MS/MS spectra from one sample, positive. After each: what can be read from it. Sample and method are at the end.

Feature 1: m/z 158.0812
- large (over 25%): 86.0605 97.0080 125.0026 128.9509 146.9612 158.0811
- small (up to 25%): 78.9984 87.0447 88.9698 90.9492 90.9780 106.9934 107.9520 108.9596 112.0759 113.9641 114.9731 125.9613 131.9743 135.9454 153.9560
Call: The ion is C7H12NO3+. Another ion of the same compound would help confirm this. Some main peaks are unassigned, so the spectrum may be mixed. Eluted at 3.3 min.

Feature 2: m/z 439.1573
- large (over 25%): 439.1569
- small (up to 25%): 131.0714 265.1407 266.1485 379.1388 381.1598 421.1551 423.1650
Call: Best ion formula, uncertain: C19H28NaO10+. (p = 0.88). Eluted at 3.3 min.
Assigned peaks: 439.1569 C19H28NaO10+ precursor; 265.1407 C13H22NaO4+; 131.0714 C6H11O3+

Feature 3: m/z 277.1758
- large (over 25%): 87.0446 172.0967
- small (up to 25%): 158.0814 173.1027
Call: Best ion formula, uncertain: C12H25N2O5+. (p = 0.90). Eluted at 3.4 min.
Assigned peaks: 172.0967 C8H14NO3+; 158.0814 C7H12NO3+; 87.0446 C4H7O2+

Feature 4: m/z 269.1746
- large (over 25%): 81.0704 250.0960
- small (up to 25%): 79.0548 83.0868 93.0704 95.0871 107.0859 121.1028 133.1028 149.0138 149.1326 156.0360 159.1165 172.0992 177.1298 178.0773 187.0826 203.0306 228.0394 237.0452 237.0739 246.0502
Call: Best ion formula, uncertain: C15H25O4+. Some main peaks are unassigned, so the spectrum may be mixed. Eluted at 3.4 min.

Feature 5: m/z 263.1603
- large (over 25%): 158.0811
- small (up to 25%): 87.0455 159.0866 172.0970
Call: Best ion formula, uncertain: C11H23N2O5+. (p = 0.80). Eluted at 3.4 min.
Assigned peaks: 172.0970 C8H14NO3+ (C3H9NO2 lost); 158.0811 C7H12NO3+
Chance of each structure: NCCOCCOCCNC(=O)CCCC(=O)O as [M+H]+: 0.06; 2-(butanoylamino)-5-ethoxy-5-oxopentanoic acid, CCCC(=O)NC(CCC(=O)OCC)C(=O)O as [M+NH4]+: 0.06; other: 0.88

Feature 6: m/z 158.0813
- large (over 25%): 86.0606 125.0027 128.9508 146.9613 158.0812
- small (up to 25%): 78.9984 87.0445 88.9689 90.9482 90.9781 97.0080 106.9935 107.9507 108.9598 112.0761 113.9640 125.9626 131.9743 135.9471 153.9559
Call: The ion is C7H12NO3+. Another ion of the same compound would help confirm this. Some main peaks are unassigned, so the spectrum may be mixed. Eluted at 3.4 min.

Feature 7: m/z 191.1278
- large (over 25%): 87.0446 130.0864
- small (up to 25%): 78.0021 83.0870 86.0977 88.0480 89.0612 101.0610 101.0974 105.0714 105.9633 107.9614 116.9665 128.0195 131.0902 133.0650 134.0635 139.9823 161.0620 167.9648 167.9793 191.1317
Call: Ion C9H19O4+, likely [M+H]+ of C9H18O4; structure open. Eluted at 3.5 min.

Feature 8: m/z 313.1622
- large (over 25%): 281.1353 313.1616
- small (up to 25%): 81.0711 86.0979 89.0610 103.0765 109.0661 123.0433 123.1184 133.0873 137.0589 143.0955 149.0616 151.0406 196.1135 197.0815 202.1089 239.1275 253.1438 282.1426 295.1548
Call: Best ion formula, uncertain: C14H26NaO6+. (p = 0.51). Eluted at 3.5 min.
Assigned peaks: 313.1616 C14H26NaO6+ precursor; 281.1353 C13H22NaO5+ (CH4O lost); 253.1438 C14H21O4+ (H5NaO2 lost); 239.1275 C13H19O4+ (CH7NaO2 lost); 103.0765 C5H11O2+

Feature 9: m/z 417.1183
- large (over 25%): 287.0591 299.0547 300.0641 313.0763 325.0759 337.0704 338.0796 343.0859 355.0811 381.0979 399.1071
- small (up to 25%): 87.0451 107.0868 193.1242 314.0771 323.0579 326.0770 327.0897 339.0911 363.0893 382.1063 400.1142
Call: Tentatively CC1OC(c2c(O)cc(O)c3c(=O)cc(-c4ccc(O)c(O)c4)oc23)CC(O)C1O or a related isomer (C21H20O9, [M+H]+). Likely class: Flavonoids. (p = 0.50). Eluted at 3.5 min.
Assigned peaks: 399.1071 C21H19O8+ (H2O lost); 382.1063 C21H18O7+•; 381.0979 C21H17O7+ (2 H2O lost); 355.0811 C19H15O7+ (C2H6O2 lost); 338.0796 C19H14O6+•; 337.0704 C19H13O6+ (C2H8O3 lost); 300.0641 C16H12O6+•; 299.0547 C16H11O6+; 107.0868 C8H11+; 87.0451 C4H7O2+
Chance of each structure for C21H20O9 [M+H]+: CC1OC(c2c(O)cc(O)c3c(=O)cc(-c4ccc(O)c(O)c4)oc23)CC(O)C1O: 0.13; CC1OC(c2c(O)cc3oc(-c4ccc(O)c(O)c4)cc(=O)c3c2O)CC(O)C1O: 0.04; other: 0.83

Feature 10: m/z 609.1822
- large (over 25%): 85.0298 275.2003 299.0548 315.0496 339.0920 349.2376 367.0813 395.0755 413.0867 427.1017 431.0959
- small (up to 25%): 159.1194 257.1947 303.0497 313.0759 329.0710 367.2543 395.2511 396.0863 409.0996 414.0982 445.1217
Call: The ion is C28H33O15+. Likely class: Flavonoids. (p = 0.99). Eluted at 3.5 min.
Assigned peaks: 445.1217 C15H25O15+; 427.1017 C22H19O9+; 413.0867 C21H17O9+; 409.0996 C15H21O13+; 396.0863 C21H16O8+•; 367.0813 C20H15O7+; 339.0920 C12H19O11+; 329.0710 C10H17O12+; 315.0496 C16H11O7+; 313.0759 C10H17O11+; 303.0497 C15H11O7+; 299.0548 C16H11O6+; 275.2003 C18H27O2+

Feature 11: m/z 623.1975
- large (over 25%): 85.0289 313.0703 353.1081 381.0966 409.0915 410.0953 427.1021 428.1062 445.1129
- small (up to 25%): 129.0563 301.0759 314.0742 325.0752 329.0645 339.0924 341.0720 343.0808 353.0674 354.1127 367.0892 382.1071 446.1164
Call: Ion C29H35O15+, likely [M+H]+ of C29H34O15; structure open. (p = 0.77). Eluted at 3.5 min.
Assigned peaks: 445.1129 C22H21O10+; 427.1021 C22H19O9+; 382.1071 C21H18O7+•; 381.0966 C21H17O7+; 367.0892 C13H19O12+; 353.1081 C13H21O11+; 353.0674 C19H13O7+; 343.0808 C18H15O7+; 341.0720 C11H17O12+; 339.0924 C12H19O11+; 313.0703 C17H13O6+; 301.0759 C9H17O11+; 85.0289 C4H5O2+

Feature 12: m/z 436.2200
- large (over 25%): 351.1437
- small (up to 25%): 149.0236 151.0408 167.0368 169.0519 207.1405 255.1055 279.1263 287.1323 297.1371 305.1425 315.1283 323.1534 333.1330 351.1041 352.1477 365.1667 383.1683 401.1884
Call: Ion C19H34NO10+, likely [M+NH4]+ of C19H30O10; structure open. (p = 0.76). Eluted at 3.5 min.
Assigned peaks: 351.1437 C18H23O7+ (CH11NO3 lost); 333.1330 C18H21O6+; 315.1283 C11H23O10+; 149.0236 C8H5O3+

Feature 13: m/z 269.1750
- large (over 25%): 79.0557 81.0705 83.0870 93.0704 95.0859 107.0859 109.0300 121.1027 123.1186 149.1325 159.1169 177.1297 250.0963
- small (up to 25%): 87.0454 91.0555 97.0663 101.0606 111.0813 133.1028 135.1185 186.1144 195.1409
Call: Neutral losses: C6H10O4 to 123.1186. Fragments with one fitting formula: 149.1325 C11H17+, 111.0813 C7H11O+, 107.0859 C8H11+, 101.0606 C5H9O2+, 95.0859 C7H11+, 93.0704 C7H9+, 81.0705 C6H9+. Eluted at 3.5 min.

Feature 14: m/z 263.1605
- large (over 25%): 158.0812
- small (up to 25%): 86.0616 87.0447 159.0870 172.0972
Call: Best ion formula, uncertain: C11H23N2O5+. (p = 0.80). Eluted at 3.5 min.
Assigned peaks: 172.0972 C8H14NO3+ (C3H9NO2 lost); 158.0812 C7H12NO3+; 87.0447 C4H7O2+
Chance of each structure: NCCOCCOCCNC(=O)CCCC(=O)O as [M+H]+: 0.06; 2-(butanoylamino)-5-ethoxy-5-oxopentanoic acid, CCCC(=O)NC(CCC(=O)OCC)C(=O)O as [M+NH4]+: 0.06; other: 0.88

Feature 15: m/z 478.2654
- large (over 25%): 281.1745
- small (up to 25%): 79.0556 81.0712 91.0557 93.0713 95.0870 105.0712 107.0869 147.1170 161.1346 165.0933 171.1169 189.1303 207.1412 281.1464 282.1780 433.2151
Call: Tentatively C=CC(C)(CCC=C(C)C)OC1OC(COC(=O)CC(C)(O)CC(=O)O)C(O)C(O)C1O or a related isomer (C22H36O10, [M+NH4]+). This scan alone may not settle the call. (p = 0.50). Eluted at 3.5 min.
Assigned peaks: 281.1745 C16H25O4+; 171.1169 C13H15+; 147.1170 C11H15+
Chance of each structure for C22H36O10 [M+NH4]+: C=CC(C)(CCC=C(C)C)OC1OC(COC(=O)CC(C)(O)CC(=O)O)C(O)C(O)C1O: 0.33; other: 0.67

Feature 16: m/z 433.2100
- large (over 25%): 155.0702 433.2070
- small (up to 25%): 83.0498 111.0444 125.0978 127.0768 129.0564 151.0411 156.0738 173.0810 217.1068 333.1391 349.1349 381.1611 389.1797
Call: Fragments with one fitting formula: 111.0444 C6H7O2+, 83.0498 C5H7O+. Eluted at 3.5 min.

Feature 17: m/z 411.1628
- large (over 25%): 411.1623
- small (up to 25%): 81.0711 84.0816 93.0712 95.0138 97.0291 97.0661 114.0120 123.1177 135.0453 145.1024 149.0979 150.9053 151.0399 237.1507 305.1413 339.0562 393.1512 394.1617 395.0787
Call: Ion C18H28NaO9+, likely [M+Na]+ of C18H28O9; structure open. Another ion of the same compound would help confirm this. (p = 0.73). Eluted at 3.5 min.
Assigned peaks: 411.1623 C18H28NaO9+ precursor; 394.1617 C18H27NaO8+•; 393.1512 C18H26NaO8+ (H2O lost); 151.0399 C8H7O3+; 145.1024 C11H13+; 135.0453 C8H7O2+; 123.1177 C9H15+; 97.0291 C5H5O2+; 95.0138 C5H3O2+

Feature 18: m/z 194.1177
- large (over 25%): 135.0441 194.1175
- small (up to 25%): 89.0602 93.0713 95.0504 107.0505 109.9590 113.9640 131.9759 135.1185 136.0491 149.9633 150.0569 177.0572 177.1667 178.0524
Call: The ion is C11H16NO2+. This scan alone may not settle the call. (p = 0.95). Eluted at 3.5 min.
Assigned peaks: 194.1175 C11H16NO2+ precursor; 135.0441 C8H7O2+ (C3H9N lost)

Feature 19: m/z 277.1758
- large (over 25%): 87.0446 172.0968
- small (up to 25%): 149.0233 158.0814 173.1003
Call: Best ion formula, uncertain: C12H25N2O5+. (p = 0.90). Eluted at 3.5 min.
Assigned peaks: 172.0968 C8H14NO3+; 158.0814 C7H12NO3+; 149.0233 C8H5O3+; 87.0446 C4H7O2+

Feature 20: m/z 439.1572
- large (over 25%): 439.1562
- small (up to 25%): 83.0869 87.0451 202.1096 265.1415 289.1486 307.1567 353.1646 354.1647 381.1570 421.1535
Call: Best ion formula, uncertain: C19H28NaO10+. (p = 0.79). Eluted at 3.6 min.
Assigned peaks: 439.1562 C19H28NaO10+ precursor; 381.1570 C19H25O8+ (H3NaO2 lost); 265.1415 C13H22NaO4+; 87.0451 C4H7O2+

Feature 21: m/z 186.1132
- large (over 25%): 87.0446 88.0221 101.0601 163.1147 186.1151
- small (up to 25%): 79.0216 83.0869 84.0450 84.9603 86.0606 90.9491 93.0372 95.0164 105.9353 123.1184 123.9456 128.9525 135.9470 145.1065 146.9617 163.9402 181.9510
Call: Best ion formula, uncertain: C9H16NO3+. (p = 0.78). Eluted at 3.6 min.
Assigned peaks: 101.0601 C5H9O2+ (C4H7NO lost); 87.0446 C4H7O2+ (C5H9NO lost); 86.0606 C4H8NO+; 84.0450 C4H6NO+

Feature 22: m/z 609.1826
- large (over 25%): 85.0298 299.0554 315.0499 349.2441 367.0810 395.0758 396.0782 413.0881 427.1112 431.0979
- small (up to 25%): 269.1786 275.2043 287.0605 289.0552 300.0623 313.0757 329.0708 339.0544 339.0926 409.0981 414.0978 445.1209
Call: The ion is C28H33O15+. Likely class: Flavonoids. (p = 0.99). Eluted at 3.6 min.
Assigned peaks: 445.1209 C15H25O15+; 431.0979 C21H19O10+; 427.1112 C15H23O14+; 413.0881 C21H17O9+; 409.0981 C15H21O13+; 367.0810 C20H15O7+; 339.0926 C12H19O11+; 329.0708 C10H17O12+; 315.0499 C16H11O7+; 300.0623 C16H12O6+•; 299.0554 C16H11O6+; 289.0552 C11H13O9+; 287.0605 C8H15O11+

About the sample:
Organism or sample type: Zea mays
Mass spectrometer: Q-Exactive
Sample: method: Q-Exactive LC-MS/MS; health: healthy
Project: 3D-Maize I
Repository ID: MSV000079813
